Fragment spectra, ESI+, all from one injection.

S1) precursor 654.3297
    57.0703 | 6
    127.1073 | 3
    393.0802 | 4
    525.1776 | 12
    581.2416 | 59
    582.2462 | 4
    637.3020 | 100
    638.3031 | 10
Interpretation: [M+NH4]+ of C33H50O8P2; best candidate, uncertain: CC(C)(C)c1ccc(OP2(=O)OCC3(CO2)COP(=O)(Oc2ccc(C(C)(C)C)cc2C(C)(C)C)OC3)c(C(C)(C)C)c1. A better scan would help confirm this. tR 17.5 min.
Ranked candidates for C33H50O8P2 [M+NH4]+: CC(C)(C)c1ccc(OP2(=O)OCC3(CO2)COP(=O)(Oc2ccc(C(C)(C)C)cc2C(C)(C)C)OC3)c(C(C)(C)C)c1: 58%; none of these: 42%
Fragment ions: 637.3020 C33H51O8P2+ loss of NH3; 581.2416 C29H43O8P2+ loss of C4H11N; 525.1776 C25H35O8P2+; 57.0703 C4H9+

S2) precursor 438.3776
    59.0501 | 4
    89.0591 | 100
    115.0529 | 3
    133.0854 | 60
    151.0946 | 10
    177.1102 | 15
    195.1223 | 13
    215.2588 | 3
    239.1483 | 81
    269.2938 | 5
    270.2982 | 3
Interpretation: Likely formula C23H48O6 ([M+NH4]+, ion C23H52NO6+). tR 17.6 min.
Ranked candidates for C23H48O6 [M+NH4]+: 2-[2-[2-[2-(2-tridecoxyethoxy)ethoxy]ethoxy]ethoxy]ethanol, CCCCCCCCCCCCCOCCOCCOCCOCCOCCO: 20%; CCCCCCCCCCCC(C)OCCOCCOCCOCCOCCO (in silico): 11%; none of these: 69%
Fragment ions: 239.1483 C10H23O6+; 195.1223 C8H19O5+

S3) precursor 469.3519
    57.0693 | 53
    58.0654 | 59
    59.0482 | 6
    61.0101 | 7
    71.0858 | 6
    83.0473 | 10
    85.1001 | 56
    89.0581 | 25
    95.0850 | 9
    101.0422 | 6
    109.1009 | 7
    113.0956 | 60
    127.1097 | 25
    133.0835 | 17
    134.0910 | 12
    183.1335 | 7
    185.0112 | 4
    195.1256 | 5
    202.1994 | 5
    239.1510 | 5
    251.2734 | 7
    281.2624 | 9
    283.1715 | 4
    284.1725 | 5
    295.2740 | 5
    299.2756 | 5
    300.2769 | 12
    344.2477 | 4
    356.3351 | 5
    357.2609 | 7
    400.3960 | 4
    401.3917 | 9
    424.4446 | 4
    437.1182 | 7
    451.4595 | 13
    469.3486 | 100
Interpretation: Best ion formula, uncertain: C27H49O6+. tR 17.4 min.

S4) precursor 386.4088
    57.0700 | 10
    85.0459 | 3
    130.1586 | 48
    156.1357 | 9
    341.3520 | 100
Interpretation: Tentative formulas, best first: C23H52N3O+ (score 0.24, explains 51%). Losses from the precursor: C2H7N to 341.3520. tR 17.3 min.

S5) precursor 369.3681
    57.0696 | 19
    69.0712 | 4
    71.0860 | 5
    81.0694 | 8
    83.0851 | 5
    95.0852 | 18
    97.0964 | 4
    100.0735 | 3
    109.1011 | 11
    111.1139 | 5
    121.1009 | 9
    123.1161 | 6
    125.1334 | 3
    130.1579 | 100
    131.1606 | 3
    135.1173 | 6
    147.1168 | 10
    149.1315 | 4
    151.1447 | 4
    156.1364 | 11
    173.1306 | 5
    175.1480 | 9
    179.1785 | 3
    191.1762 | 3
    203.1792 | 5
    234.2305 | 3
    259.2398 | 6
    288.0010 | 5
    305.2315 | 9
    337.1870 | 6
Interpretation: No annotation. tR 17.6 min.

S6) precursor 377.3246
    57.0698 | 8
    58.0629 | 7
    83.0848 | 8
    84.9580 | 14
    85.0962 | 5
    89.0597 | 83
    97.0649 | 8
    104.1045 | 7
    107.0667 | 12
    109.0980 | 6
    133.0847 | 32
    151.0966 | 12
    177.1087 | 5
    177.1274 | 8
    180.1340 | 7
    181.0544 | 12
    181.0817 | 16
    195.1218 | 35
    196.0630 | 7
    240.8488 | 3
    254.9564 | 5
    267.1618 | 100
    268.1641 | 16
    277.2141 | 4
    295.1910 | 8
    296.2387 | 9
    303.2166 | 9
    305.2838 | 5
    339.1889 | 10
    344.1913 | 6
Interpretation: Best ion formula, uncertain: C21H45O5+. tR 17.8 min.

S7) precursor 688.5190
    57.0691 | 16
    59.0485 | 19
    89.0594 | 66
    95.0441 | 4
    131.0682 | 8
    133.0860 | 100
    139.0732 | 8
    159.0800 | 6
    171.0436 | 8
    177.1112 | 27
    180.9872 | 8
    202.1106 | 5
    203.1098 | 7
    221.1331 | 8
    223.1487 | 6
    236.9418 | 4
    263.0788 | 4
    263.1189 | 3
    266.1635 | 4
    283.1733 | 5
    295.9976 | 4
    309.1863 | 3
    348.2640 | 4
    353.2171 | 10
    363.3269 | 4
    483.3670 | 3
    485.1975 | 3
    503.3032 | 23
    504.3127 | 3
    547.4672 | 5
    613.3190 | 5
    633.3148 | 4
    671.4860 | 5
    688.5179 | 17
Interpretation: Likely formula C34H70O12 ([M+NH4]+, ion C34H74NO12+). Class: Organooxygen compounds. tR 17.4 min.
Ranked candidates for C34H70O12 [M+NH4]+: CCCCCCCCCCCCOCCOCCOCCOCCOCCOCCOCCOCCOCCOCCOCCO: 19%; none of these: 81%
Fragment ions: 688.5179 C34H74NO12+ precursor; 503.3032 C22H47O12+; 353.2171 C16H33O8+; 283.1733 C12H27O7+; 177.1112 C8H17O4+; 171.0436 C11H7O2+; 159.0800 C11H11O+; 133.0860 C6H13O3+; 89.0594 C4H9O2+; 59.0485 C3H7O+; 57.0691 C4H9+

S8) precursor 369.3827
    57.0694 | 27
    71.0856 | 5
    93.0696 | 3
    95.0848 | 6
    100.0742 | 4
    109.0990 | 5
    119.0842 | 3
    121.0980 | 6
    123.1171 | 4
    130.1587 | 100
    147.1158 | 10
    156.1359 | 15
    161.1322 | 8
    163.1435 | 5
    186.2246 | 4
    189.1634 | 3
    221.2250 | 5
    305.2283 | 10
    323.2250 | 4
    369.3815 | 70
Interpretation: Likely formula C23H48N2O ([M+H]+, ion C23H49N2O+). tR 17.6 min.
Ranked candidates for C23H48N2O [M+H]+: CCCCCCCCCCCCCCNC(=O)N(CCCC)CCCC (in silico): 14%; none of these: 86%
Fragment ions: 369.3815 C23H49N2O+ precursor; 161.1322 C12H17+; 147.1158 C11H15+; 130.1587 C8H20N+; 123.1171 C9H15+; 95.0848 C7H11+; 71.0856 C5H11+; 57.0694 C4H9+

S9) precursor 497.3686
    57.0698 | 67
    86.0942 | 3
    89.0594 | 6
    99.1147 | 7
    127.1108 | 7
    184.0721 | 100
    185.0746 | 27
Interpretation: Not annotated. tR 17.4 min.

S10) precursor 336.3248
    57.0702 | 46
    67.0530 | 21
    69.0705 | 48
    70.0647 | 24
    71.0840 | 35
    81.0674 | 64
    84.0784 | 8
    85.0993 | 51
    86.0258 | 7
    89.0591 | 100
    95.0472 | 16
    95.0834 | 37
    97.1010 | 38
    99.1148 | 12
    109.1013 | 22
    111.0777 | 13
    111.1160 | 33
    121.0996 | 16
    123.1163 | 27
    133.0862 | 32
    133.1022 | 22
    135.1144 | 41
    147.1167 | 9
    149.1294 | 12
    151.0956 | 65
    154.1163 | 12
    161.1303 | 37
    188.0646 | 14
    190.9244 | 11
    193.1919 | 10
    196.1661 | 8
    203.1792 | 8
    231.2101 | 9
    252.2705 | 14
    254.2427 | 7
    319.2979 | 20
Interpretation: Best ion formula, uncertain: C22H42NO+. A better scan would help confirm this. Some main peaks are unassigned, so the spectrum may be mixed. tR 17.4 min.

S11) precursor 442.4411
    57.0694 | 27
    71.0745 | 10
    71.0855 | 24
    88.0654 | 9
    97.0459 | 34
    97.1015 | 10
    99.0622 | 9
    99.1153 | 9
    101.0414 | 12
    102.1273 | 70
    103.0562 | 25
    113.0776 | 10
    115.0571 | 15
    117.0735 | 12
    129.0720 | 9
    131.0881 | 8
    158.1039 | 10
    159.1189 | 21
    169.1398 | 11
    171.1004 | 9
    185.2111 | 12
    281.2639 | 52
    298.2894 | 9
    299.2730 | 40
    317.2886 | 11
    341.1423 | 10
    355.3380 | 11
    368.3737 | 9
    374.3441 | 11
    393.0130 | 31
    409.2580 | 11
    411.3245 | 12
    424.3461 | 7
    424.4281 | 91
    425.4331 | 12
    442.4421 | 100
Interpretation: No annotation. tR 17.4 min.

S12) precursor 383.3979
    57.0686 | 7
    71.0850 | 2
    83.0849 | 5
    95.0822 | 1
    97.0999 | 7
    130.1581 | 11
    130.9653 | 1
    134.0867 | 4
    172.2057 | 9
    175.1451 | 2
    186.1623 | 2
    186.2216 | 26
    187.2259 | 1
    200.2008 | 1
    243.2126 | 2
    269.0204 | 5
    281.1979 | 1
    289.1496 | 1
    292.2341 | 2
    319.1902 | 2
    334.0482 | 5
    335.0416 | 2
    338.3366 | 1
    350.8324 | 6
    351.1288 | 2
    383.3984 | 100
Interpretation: Best ion formula, uncertain: C24H51N2O+. tR 17.5 min.
Fragment ions: 383.3984 C24H51N2O+ precursor; 186.2216 C12H28N+; 172.2057 C11H26N+; 130.1581 C8H20N+; 97.0999 C7H13+; 83.0849 C6H11+; 71.0850 C5H11+; 57.0686 C4H9+

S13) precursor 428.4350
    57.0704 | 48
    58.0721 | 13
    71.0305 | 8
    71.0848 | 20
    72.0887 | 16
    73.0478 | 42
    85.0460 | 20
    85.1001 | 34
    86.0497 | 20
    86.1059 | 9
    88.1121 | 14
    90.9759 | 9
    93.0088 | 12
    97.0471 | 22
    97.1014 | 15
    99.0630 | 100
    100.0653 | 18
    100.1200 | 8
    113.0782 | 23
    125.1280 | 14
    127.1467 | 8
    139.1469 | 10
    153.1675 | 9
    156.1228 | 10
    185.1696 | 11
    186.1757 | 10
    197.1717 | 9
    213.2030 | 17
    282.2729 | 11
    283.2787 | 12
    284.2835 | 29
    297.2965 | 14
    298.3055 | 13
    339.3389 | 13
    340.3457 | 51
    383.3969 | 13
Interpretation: Unassigned. tR 17.5 min.

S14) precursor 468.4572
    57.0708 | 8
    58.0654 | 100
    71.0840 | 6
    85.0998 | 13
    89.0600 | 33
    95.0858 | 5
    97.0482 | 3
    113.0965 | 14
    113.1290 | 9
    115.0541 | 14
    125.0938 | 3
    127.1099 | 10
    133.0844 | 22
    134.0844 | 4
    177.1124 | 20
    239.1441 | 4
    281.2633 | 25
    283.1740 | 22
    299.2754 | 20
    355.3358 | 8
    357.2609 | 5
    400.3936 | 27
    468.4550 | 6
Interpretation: Losses from the precursor: C5H8 to 400.3936. tR 17.4 min.

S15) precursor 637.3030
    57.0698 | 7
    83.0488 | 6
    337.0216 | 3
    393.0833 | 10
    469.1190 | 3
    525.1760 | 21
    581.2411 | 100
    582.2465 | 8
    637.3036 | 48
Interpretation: Best ion formula, uncertain: C33H51O8P2+. Another ion of the same compound would help confirm this. tR 17.5 min.
Fragment ions: 637.3036 C33H51O8P2+ precursor; 581.2411 C29H43O8P2+ loss of C4H8; 525.1760 C25H35O8P2+; 393.0833 C15H23O8P2+; 83.0488 C5H7O+; 57.0698 C4H9+

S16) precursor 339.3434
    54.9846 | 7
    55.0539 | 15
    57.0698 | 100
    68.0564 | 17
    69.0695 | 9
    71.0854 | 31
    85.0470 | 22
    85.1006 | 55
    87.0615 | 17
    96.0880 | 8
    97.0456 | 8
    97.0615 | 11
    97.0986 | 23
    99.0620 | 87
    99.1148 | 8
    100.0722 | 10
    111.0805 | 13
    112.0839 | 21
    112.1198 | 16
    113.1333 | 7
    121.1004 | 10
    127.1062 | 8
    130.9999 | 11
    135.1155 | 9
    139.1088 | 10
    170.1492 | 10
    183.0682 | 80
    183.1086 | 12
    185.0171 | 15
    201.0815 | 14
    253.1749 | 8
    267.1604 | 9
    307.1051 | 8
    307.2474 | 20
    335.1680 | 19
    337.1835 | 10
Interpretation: Unknown. tR 17.7 min.

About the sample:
Sample origin: Mus musculus
Mass spectrometer: 6545 Q-TOF LC/MS
Study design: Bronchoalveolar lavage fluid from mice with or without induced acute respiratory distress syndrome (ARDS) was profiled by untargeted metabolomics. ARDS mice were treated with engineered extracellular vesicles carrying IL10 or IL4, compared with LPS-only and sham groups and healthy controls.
Sample: material: bronchoalveolar lavage fluid; extract: chloroform-methanol-water (1:3:1); treatment: untreated; health: healthy; latitude and longitude as deposited: 40.00 N, 83.02 W
Title: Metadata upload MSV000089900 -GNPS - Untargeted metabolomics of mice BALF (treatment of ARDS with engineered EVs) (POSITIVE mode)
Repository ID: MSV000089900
